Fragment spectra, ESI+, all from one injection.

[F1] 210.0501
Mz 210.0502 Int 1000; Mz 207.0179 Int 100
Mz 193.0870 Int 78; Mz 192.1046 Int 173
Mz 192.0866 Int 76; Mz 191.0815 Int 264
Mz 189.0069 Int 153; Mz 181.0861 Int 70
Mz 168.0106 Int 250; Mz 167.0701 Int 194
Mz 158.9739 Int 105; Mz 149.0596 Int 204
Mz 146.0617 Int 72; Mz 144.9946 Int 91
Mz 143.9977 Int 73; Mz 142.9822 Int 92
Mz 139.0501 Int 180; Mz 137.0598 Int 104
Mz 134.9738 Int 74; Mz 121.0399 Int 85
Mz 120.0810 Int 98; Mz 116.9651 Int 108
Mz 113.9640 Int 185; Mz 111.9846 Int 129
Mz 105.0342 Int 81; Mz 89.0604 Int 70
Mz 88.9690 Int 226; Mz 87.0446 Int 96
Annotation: Fragments with one fitting formula: 139.0501 C6H7N2O2+, 89.0604 C4H9O2+, 87.0446 C4H7O2+. Often a marker: 89.0604 (polyethylene glycol unit); isomers are possible. Observed at 0.6 min.

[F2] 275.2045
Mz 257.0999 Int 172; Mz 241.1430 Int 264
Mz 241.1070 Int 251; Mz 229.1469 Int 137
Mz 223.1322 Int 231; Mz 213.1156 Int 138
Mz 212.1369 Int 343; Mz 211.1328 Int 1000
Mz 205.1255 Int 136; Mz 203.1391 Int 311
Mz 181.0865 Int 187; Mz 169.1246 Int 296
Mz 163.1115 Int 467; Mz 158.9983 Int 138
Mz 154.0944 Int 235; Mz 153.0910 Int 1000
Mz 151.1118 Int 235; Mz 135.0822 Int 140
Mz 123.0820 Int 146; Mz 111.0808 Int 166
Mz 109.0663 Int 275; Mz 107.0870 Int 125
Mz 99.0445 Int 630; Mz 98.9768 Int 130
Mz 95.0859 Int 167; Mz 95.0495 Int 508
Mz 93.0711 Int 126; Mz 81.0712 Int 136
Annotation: Best ion formula, uncertain: C14H28NO4+. The selected precursor is its M+1 isotope peak. Observed at 2.0 min.

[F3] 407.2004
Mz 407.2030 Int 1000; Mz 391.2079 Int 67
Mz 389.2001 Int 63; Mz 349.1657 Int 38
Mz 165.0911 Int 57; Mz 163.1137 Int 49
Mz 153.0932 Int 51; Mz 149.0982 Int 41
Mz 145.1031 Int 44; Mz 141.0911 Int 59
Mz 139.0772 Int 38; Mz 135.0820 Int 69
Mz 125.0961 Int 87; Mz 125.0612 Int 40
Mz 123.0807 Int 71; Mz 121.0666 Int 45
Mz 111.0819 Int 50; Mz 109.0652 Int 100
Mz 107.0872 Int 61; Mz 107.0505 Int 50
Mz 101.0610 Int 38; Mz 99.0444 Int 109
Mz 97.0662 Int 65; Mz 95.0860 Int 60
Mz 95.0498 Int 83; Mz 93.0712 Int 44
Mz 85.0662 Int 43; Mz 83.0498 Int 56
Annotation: Fragments with one fitting formula: 141.0911 C8H13O2+, 125.0961 C8H13O+, 123.0807 C8H11O+, 109.0652 C7H9O+, 99.0444 C5H7O2+, 95.0860 C7H11+, 95.0498 C6H7O+, 83.0498 C5H7O+. Observed at 2.9 min.

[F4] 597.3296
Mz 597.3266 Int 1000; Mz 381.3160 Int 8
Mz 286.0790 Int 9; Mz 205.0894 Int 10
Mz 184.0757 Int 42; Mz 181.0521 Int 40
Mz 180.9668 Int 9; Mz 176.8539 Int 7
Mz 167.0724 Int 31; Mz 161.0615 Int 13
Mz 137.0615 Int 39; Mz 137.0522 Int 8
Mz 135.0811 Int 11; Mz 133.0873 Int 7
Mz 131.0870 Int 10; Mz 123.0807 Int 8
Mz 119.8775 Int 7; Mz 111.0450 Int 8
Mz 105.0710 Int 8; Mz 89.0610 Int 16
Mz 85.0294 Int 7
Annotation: Fragments with one fitting formula: 135.0811 C9H11O+, 123.0807 C8H11O+. Observed at 3.2 min.

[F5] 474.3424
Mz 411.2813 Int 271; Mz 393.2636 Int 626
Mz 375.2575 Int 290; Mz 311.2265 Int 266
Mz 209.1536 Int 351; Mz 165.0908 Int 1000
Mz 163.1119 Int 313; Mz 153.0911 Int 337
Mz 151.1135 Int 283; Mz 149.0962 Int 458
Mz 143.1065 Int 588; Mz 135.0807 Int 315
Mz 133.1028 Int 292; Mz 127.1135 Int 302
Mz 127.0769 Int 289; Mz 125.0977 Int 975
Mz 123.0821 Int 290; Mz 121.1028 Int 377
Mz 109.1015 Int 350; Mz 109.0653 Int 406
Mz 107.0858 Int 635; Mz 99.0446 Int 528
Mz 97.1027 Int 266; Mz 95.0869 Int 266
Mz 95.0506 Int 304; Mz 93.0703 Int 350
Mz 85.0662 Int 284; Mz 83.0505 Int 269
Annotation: Fragments with one fitting formula: 163.1119 C11H15O+, 149.0962 C10H13O+, 143.1065 C8H15O2+, 135.0807 C9H11O+, 109.1015 C8H13+, 109.0653 C7H9O+, 107.0858 C8H11+, 99.0446 C5H7O2+, 93.0703 C7H9+. Observed at 3.7 min.

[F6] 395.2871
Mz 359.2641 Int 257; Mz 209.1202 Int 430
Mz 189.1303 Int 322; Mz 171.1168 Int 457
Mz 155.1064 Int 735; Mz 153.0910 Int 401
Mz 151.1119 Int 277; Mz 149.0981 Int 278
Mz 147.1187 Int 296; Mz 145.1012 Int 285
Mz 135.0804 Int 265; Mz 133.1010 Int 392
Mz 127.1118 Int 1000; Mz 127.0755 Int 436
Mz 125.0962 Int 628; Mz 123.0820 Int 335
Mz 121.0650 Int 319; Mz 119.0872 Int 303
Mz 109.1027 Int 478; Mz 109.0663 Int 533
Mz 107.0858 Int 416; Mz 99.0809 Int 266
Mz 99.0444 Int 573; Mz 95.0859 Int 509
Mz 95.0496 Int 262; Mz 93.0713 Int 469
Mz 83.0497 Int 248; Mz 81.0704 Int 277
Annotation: Fragments with one fitting formula: 171.1168 C13H15+, 155.1064 C9H15O2+, 151.1119 C10H15O+, 145.1012 C11H13+, 135.0804 C9H11O+, 133.1010 C10H13+, 127.1118 C8H15O+, 127.0755 C7H11O2+, 125.0962 C8H13O+, 121.0650 C8H9O+, 107.0858 C8H11+, 99.0809 C6H11O+, 99.0444 C5H7O2+, 95.0859 C7H11+, 95.0496 C6H7O+, 83.0497 C5H7O+, 81.0704 C6H9+. Observed at 3.8 min.

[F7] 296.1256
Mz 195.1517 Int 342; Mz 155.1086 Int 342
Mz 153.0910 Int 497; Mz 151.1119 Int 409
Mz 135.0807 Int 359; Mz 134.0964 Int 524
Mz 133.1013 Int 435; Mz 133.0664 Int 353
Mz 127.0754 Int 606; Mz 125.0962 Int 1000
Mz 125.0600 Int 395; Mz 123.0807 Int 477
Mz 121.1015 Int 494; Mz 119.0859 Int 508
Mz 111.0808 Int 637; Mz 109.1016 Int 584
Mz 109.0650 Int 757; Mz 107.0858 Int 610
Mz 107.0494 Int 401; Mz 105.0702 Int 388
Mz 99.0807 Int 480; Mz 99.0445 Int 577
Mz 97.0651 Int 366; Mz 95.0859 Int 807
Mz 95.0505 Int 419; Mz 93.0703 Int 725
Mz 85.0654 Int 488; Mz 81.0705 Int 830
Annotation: Tentative formulas, best first: C11H23NO6P+ (96% of fragment height). Top candidate: [M+H]+ of C11H22NO6P. If C11H23NO6P+: fragment formulas: 153.0910 C9H13O2+, 151.1119 C10H15O+, 135.0807 C9H11O+, 134.0964 C9H12N+, 133.1013 C10H13+, 127.0754 C7H11O2+, 125.0962 C8H13O+, 125.0600 C7H9O2+, 123.0807 C8H11O+, 121.1015 C9H13+, 119.0859 C9H11+, 111.0808 C7H11O+, 109.1016 C8H13+, 109.0650 C7H9O+, 107.0858 C8H11+, 107.0494 C7H7O+, 105.0702 C8H9+, 99.0807 C6H11O+, 99.0445 C5H7O2+, 97.0651 C6H9O+, 95.0859 C7H11+, 93.0703 C7H9+, 85.0654 C5H9O+, 81.0705 C6H9+. Observed at 3.9 min.

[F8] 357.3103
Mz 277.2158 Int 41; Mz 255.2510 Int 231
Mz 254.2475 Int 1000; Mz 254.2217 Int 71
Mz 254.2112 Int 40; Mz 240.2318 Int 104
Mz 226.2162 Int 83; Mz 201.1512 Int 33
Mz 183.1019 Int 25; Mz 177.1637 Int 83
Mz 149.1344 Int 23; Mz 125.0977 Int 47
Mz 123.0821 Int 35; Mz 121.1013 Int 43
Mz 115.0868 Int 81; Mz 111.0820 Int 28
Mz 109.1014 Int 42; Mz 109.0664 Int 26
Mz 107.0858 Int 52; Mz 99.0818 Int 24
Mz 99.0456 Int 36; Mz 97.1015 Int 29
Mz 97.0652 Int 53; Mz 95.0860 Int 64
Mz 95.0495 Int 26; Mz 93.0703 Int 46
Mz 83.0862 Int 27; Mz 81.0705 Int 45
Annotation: C20H41N2O3+; most likely C20H40N2O3 as [M+H]+. No structure assigned. Likely class: Carboxylic acids and derivatives. Observed at 4.5 min.
Assigned peaks: m/z 81.0705 C6H9+; m/z 93.0703 C7H9+; m/z 95.0860 C7H11+; m/z 97.0652 C6H9O+; m/z 107.0858 C8H11+; m/z 109.1014 C8H13+; m/z 115.0868 C5H11N2O+; m/z 121.1013 C9H13+; m/z 177.1637 C13H21+; m/z 226.2162 C14H28NO+; m/z 240.2318 C15H30NO+; m/z 254.2112 C15H28NO2+; m/z 254.2475 C16H32NO+
Chance of each structure for C20H40N2O3 [M+H]+: carboxymethyl-dimethyl-[3-(tridecanoylamino)propyl]azanium, CCCCCCCCCCCCC(=O)NCCC[N+](C)(C)CC(=O)[O-] 0.30; 2,5-diaminopentanoic acid pentadecanoic acid, CCCCCCCCCCCCCCC(=O)NC(CCCN)C(=O)O 0.22; Lys-C14:0, CCCCCCCCCCCCCC(=O)NC(CCCCN)C(=O)O 0.03; not listed 0.45

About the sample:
Listed for the study as a whole: Homo sapiens, environmental samples
Mass spectrometer: Orbitrap (Q-Exactive)
Preparation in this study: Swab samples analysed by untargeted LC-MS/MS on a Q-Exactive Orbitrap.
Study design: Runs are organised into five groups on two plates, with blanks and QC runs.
Material: swab
